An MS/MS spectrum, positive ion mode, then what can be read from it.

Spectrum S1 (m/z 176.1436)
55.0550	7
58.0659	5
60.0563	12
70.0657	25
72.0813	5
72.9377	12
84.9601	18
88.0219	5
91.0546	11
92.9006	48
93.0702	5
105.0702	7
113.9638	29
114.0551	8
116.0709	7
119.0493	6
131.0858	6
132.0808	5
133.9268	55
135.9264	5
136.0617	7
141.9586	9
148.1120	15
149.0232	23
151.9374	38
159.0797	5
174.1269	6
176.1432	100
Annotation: Ion formula probably C12H18N+. Another ion of the same compound would help confirm this. Much of the strong signal is not assigned to this ion. RT 21 s.

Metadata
Acquired on: Q Exactive
Run type: blank
Method: C8 column, positive mode, Q Exactive
Title: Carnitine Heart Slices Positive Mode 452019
